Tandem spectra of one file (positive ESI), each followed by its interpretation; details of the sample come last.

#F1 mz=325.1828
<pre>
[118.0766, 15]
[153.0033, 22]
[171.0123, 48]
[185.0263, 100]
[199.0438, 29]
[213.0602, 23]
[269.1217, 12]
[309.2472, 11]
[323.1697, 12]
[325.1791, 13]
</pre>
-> Ion formula probably C18H29O3S+. Elutes at 4.3 min.

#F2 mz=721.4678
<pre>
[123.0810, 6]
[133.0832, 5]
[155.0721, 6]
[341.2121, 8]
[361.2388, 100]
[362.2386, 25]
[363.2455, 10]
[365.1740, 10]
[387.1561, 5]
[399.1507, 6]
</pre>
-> Ion formula probably C44H65O8+. Another ion of the same compound would help confirm this. Elutes at 4.3 min.
Peak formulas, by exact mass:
- 123.0810 = C8H11O+
- 341.2121 = C22H29O3+
- 361.2388 = C22H33O4+
- 365.1740 = C23H25O4+
- 387.1561 = C25H23O4+

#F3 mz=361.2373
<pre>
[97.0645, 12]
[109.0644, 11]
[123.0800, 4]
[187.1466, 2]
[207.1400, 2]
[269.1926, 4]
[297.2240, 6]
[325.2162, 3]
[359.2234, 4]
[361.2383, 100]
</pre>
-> Ion formula C22H33O4+; adduct and structure open. This scan alone may not settle the call. Elutes at 4.3 min.
Peak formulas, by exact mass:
- 97.0645 = C6H9O+
- 109.0644 = C7H9O+
- 123.0800 = C8H11O+
- 187.1466 = C14H19+
- 325.2162 = C22H29O2+ (loss of 2 H2O)
- 361.2383 = C22H33O4+ (precursor)
Candidates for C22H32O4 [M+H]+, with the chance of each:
- CC(=O)OC1(O)CCC2C3C(C)CC4=CC(=O)CCC4(C)C3CCC21C: 4%
- CC12CCC(=O)C=C1CCC1C2CCC2(C)C1CCC2(O)CCC(=O)O: 3%
- COC1(C(=O)CO)CCC2C3CCC4=CC(=O)CCC4(C)C3CCC21C: 3%
- CC12CCC(=O)C=C1CCC1C2CCC2(C)C(C(O)CC(=O)O)CCC12: 3%
- something else: 87%

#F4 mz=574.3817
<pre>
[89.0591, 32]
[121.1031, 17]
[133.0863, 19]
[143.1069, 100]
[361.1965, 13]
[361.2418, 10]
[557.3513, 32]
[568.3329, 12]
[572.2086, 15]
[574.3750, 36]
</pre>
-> Ion formula probably C26H56NO12+. This scan alone may not settle the call. Elutes at 4.3 min.
Peak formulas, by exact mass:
- 89.0591 = C4H9O2+
- 143.1069 = C8H15O2+
- 557.3513 = C26H53O12+ (loss of NH3)
- 574.3750 = C26H56NO12+ (precursor)

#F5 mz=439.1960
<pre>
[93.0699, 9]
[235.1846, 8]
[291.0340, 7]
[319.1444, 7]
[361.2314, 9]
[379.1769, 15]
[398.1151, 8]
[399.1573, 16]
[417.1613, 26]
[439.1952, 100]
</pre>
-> Ion formula probably C20H32NaO9+. This scan alone may not settle the call. Elutes at 4.3 min.

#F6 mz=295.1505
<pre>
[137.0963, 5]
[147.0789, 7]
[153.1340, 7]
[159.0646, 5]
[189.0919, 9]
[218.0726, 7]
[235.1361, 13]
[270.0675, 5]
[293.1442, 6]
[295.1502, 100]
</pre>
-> Ion formula probably C14H24NaO5+. This scan alone may not settle the call. Elutes at 4.3 min.

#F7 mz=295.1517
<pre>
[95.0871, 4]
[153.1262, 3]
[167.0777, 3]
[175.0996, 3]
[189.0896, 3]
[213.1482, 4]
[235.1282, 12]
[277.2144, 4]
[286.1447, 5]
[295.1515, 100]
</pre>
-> Ion formula probably C14H24NaO5+. Elutes at 4.3 min.

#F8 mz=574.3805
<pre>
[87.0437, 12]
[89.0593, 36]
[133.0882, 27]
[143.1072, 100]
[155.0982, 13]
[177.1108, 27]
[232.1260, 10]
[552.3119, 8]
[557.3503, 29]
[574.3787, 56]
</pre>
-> Ion formula C26H56NO12+; adduct and structure open. This scan alone may not settle the call. Elutes at 4.4 min.
Peak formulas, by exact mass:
- 87.0437 = C4H7O2+
- 89.0593 = C4H9O2+
- 143.1072 = C8H15O2+
- 557.3503 = C26H53O12+ (loss of NH3)
- 574.3787 = C26H56NO12+ (precursor)

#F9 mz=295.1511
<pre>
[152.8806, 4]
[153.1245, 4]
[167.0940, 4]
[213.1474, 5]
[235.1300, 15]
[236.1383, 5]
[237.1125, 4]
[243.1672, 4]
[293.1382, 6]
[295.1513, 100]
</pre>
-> Ion formula probably C14H24NaO5+. Elutes at 4.4 min.

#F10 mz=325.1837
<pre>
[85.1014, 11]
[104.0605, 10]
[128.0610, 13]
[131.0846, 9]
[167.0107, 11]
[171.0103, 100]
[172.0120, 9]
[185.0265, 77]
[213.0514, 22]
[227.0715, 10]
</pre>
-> Ion formula probably C18H29O3S+. Likely class: Benzene and substituted derivatives. Elutes at 4.4 min.
Peak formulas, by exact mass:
- 85.1014 = C6H13+
- 128.0610 = C10H8+•
- 131.0846 = C10H11+
- 171.0103 = C7H7O3S+
- 185.0265 = C8H9O3S+

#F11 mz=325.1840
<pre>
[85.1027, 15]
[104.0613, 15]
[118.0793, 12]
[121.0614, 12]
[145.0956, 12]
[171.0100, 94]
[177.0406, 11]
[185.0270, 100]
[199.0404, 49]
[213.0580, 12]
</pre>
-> Ion formula probably C18H29O3S+. Elutes at 4.4 min.
Peak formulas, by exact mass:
- 104.0613 = C8H8+•
- 171.0100 = C7H7O3S+
- 185.0270 = C8H9O3S+
- 213.0580 = C10H13O3S+

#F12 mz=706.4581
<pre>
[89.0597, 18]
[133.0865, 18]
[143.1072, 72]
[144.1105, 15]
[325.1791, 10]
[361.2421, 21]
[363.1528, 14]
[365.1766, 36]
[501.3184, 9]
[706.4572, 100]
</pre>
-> Ion formula probably C32H68NO15+. This scan alone may not settle the call. Elutes at 4.4 min.
Peak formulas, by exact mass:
- 89.0597 = C4H9O2+
- 143.1072 = C8H15O2+
- 325.1791 = C21H25O3+
- 363.1528 = C15H25NO9+•
- 706.4572 = C32H68NO15+ (precursor)

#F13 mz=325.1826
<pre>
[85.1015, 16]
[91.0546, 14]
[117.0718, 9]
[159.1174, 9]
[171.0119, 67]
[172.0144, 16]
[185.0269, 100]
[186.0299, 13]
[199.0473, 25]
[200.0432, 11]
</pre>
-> Ion C18H29O3S+, likely [M+H]+ of C18H28O3S; structure open. Elutes at 4.4 min.

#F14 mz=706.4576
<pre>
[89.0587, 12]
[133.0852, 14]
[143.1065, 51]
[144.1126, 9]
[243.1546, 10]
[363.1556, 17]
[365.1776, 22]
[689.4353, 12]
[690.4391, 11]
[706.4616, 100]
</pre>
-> Ion formula probably C32H68NO15+. This scan alone may not settle the call. Elutes at 4.4 min.

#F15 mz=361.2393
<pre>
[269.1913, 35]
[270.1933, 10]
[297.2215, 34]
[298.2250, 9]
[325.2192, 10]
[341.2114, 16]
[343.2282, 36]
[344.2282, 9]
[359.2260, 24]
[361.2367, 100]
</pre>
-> Ion C22H33O4+, likely [M+H]+ of C22H32O4; structure open. Elutes at 4.5 min.

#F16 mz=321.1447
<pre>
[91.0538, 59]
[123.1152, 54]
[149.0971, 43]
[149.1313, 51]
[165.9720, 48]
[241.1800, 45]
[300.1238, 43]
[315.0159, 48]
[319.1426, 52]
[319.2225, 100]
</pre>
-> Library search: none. No confident formula. By mass alone: 91.0538 C7H7+. Elutes at 4.5 min.

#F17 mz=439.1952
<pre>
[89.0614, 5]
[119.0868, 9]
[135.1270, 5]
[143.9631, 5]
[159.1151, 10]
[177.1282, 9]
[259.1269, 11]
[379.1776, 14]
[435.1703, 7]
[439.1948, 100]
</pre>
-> Ion formula probably C20H32NaO9+. This scan alone may not settle the call. Elutes at 4.5 min.

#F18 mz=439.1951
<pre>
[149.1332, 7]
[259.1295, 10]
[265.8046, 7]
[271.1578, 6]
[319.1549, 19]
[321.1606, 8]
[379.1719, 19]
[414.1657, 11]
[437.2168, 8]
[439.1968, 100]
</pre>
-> Ion formula probably C22H31O9+. Elutes at 4.6 min.

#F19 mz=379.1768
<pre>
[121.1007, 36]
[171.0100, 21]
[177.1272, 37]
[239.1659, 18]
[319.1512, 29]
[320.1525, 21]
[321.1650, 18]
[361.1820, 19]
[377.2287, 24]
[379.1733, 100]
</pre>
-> Ion formula C20H27O7+; adduct and structure open. This scan alone may not settle the call. Elutes at 4.6 min.

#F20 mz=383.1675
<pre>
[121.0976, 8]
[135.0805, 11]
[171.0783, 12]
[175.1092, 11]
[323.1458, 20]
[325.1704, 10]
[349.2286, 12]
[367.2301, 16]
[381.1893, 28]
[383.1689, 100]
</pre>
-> Ion formula probably C17H28NaO8+. This scan alone may not settle the call. Elutes at 4.6 min.

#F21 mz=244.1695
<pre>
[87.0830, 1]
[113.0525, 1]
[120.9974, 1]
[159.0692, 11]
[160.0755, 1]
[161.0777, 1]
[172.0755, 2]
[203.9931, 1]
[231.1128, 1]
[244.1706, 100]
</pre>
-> Tentatively HHQ, CCCCCCCc1cc(=O)c2ccccc2[nH]1 (C16H21NO, [M+H]+). Elutes at 4.6 min.

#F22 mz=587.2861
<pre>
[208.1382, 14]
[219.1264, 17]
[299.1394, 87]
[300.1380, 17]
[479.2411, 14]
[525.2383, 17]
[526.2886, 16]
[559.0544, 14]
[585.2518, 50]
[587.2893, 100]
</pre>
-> Ion formula probably C33H39N4O6+. This scan alone may not settle the call. Elutes at 4.6 min.
Peak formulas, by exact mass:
- 299.1394 = C17H19N2O3+
- 300.1380 = C21H18NO+
- 525.2383 = C32H33N2O5+ (loss of CH6N2O)
- 587.2893 = C33H39N4O6+ (precursor)
Candidates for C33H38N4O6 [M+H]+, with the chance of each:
- CC=C1C(=Cc2[nH]c(C=c3[nH]c(=CC4=NC(=O)C(CC)=C4C)c(C)c3CCC(=O)O)c(CCC(=O)O)c2C)N=C(O)C1C: 15%
- CCC1=C(C)C(C=c2[nH]c(=Cc3[nH]c(C=C4NC(=O)C(C)=C4CC)c(C)c3CCC(=O)O)c(CCC(=O)O)c2C)=NC1=O: 7%
- something else: 78%

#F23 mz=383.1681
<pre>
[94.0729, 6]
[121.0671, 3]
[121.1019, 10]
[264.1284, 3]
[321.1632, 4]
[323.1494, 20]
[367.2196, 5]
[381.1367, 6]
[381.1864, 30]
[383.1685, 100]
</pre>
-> Ion formula probably C17H28NaO8+. This scan alone may not settle the call. Elutes at 4.6 min.

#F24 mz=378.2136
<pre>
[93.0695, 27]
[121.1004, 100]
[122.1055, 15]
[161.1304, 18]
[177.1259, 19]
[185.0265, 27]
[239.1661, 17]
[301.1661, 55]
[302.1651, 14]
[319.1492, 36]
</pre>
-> Ion formula probably C17H32NO8+. This scan alone may not settle the call. Elutes at 4.6 min.

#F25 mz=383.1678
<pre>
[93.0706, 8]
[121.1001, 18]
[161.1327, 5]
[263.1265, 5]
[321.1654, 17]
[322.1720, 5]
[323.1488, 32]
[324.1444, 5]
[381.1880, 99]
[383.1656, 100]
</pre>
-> Ion C17H28NaO8+, likely [M+Na]+ of C17H28O8; structure open. Elutes at 4.6 min.

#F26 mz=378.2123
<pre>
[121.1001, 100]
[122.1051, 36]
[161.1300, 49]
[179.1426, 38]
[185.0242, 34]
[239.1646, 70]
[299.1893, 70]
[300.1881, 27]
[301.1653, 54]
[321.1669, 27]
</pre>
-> Ion formula probably C17H32NO8+. This scan alone may not settle the call. Elutes at 4.6 min.

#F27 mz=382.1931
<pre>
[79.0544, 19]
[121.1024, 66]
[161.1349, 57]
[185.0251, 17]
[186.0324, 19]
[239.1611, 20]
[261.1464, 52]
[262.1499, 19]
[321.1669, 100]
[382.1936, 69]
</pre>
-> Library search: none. No confident formula. By mass alone: 79.0544 C6H7+. Elutes at 4.7 min.

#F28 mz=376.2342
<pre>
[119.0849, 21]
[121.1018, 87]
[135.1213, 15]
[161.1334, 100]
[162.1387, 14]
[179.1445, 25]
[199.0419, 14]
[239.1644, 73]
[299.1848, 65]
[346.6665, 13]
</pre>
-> Ion formula C18H34NO7+; adduct and structure open. This scan alone may not settle the call. Elutes at 4.7 min.

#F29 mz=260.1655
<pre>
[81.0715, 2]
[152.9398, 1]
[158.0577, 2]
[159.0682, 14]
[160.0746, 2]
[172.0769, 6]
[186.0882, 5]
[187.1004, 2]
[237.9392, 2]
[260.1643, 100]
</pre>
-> Ion C16H22NO2+, likely [M+H]+ of C16H21NO2; structure open. Elutes at 4.7 min.

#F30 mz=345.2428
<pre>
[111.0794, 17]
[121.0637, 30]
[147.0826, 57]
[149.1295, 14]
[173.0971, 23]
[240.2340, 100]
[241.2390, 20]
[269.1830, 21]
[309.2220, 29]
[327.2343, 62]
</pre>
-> Ion formula C22H33O3+; adduct and structure open. Much of the strong signal is not assigned to this ion. Elutes at 4.7 min.

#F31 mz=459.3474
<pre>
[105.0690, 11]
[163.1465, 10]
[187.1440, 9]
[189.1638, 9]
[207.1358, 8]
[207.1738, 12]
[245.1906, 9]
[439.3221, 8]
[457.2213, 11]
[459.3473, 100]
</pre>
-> Ion formula probably C29H47O4+. Elutes at 4.7 min.

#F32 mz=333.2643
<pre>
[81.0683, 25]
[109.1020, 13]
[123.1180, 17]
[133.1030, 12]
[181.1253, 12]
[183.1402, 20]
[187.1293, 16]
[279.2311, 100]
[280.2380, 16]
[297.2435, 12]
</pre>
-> Ion C18H37O5+, likely [M+H]+ of C18H36O5; structure open. This scan alone may not settle the call. Elutes at 4.7 min.
Peak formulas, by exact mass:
- 279.2311 = C18H31O2+ (loss of 3 H2O)
- 297.2435 = C18H33O3+ (loss of 2 H2O)

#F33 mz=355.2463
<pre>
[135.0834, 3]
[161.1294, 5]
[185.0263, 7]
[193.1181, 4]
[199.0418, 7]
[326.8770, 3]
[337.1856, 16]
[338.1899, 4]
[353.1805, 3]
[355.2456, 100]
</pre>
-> Ion formula probably C18H36NaO5+. Another ion of the same compound would help confirm this. Elutes at 4.7 min.

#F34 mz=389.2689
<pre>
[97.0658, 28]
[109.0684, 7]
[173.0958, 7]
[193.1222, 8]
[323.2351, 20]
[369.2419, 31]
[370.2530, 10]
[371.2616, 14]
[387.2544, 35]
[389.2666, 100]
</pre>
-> Ion formula C24H37O4+; adduct and structure open. Elutes at 4.8 min.

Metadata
Species: Homo sapiens
Acquired on: maXis
Study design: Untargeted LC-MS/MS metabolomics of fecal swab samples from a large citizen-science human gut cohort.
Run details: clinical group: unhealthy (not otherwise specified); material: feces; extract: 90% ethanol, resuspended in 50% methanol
Project: AmericanGut3K dataset
Tags: Fecal
